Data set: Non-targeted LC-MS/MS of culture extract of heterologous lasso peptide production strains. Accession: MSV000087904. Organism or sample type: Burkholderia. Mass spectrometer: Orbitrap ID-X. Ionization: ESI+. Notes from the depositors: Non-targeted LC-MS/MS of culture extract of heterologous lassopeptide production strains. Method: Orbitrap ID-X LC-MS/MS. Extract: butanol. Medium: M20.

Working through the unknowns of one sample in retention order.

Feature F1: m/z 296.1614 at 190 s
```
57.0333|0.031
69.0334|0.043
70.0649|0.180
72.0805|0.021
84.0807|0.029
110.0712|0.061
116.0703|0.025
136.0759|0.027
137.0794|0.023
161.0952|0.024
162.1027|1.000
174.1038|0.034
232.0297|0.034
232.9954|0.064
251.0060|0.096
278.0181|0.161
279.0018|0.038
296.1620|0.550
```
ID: Small ions: 162.1027 C9H12N3+, 110.0712 C5H8N3+, 70.0649 C4H8N+. Ranked ion formulas (unconfirmed): C14H22N3O4+ (68% of fragment height).

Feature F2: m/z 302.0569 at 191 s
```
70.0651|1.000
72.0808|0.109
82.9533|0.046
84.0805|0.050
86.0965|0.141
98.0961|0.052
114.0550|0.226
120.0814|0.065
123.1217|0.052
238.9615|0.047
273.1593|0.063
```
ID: Small ions: 120.0814 C8H10N+, 98.0961 C6H12N+, 86.0965 C5H12N+, 84.0805 C5H10N+, 72.0808 C4H10N+, 70.0651 C4H8N+.

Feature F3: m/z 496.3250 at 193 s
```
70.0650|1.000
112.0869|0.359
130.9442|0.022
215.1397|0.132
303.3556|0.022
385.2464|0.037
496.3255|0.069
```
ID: Tentative composition C23H42N7O5+. Another ion of the same compound would help confirm this. Estimated probability 0.59.
Fragment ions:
70.0650 = C4H8N+
112.0869 = C5H10N3+
215.1397 = C10H19N2O3+
496.3255 = precursor

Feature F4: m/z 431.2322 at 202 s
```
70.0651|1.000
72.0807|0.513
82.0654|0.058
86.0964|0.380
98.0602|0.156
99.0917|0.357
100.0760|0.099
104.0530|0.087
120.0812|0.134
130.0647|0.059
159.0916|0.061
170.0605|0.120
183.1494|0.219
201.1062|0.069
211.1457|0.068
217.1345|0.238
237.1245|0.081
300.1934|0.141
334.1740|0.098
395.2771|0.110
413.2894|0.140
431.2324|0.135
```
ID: Small ions: 159.0916 C10H11N2+, 130.0647 C9H8N+, 120.0812 C8H10N+, 100.0760 C5H10NO+, 99.0917 C5H11N2+, 98.0602 C5H8NO+, 86.0964 C5H12N+, 82.0654 C5H8N+, 72.0807 C4H10N+, 70.0651 C4H8N+.

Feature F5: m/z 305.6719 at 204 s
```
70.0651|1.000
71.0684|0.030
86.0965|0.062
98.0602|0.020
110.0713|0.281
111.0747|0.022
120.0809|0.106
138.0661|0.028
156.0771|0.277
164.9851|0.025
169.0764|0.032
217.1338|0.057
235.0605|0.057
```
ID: Small ions: 86.0965 C5H12N+, 70.0651 C4H8N+.

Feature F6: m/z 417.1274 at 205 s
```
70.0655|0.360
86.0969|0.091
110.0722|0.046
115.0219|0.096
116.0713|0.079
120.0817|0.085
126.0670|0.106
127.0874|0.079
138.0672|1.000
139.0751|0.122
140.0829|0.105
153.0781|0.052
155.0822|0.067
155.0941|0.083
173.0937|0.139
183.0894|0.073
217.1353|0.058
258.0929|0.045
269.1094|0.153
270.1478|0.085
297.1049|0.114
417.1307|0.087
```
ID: Small ions: 127.0874 C6H11N2O+, 116.0713 C5H10NO2+, 86.0969 C5H12N+, 70.0655 C4H8N+. Ranked ion formulas (unconfirmed): C18H22N2NaO8+ (88% of fragment height).

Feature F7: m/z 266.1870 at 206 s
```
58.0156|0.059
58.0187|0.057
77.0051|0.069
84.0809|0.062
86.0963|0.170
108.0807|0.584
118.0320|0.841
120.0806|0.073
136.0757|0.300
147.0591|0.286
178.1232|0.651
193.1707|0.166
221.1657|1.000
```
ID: Tentative composition C14H24N3O2+. Estimated probability 0.82.
Fragment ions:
84.0809 = C5H10N+ (C9H14N2O2 lost)
86.0963 = C5H12N+ (C9H12N2O2 lost)
108.0807 = C7H10N+ (C7H14N2O2 lost)
120.0806 = C8H10N+ (C6H14N2O2 lost)
136.0757 = C8H10NO+ (C6H14N2O lost)
178.1232 = C11H16NO+ (C3H8N2O lost)
193.1707 = C12H21N2+ (C2H3NO2 lost)
221.1657 = C13H21N2O+ (CH3NO lost)

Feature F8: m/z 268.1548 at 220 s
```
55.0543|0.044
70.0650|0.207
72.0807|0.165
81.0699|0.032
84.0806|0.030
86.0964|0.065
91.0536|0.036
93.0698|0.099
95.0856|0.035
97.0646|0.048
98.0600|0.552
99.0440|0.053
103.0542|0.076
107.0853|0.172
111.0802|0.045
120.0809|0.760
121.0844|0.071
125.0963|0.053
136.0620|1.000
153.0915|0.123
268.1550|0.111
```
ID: The ion is C14H22NO4+. A better scan would help confirm this. Estimated probability 0.95.
Fragment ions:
55.0543 = C4H7+
70.0650 = C4H8N+ (C10H14O4 lost)
72.0807 = C4H10N+ (C10H12O4 lost)
86.0964 = C5H12N+ (C9H10O4 lost)
93.0698 = C7H9+ (C7H13NO4 lost)
97.0646 = C6H9O+ (C8H13NO3 lost)
98.0600 = C5H8NO+ (C9H14O3 lost)
99.0440 = C5H7O2+ (C9H15NO2 lost)
103.0542 = C8H7+ (C6H15NO4 lost)
107.0853 = C8H11+ (C6H11NO4 lost)
111.0802 = C7H11O+ (C7H11NO3 lost)
120.0809 = C8H10N+ (C6H12O4 lost)
125.0963 = C8H13O+ (C6H9NO3 lost)
153.0915 = C9H13O2+ (C5H9NO2 lost)
268.1550 = precursor
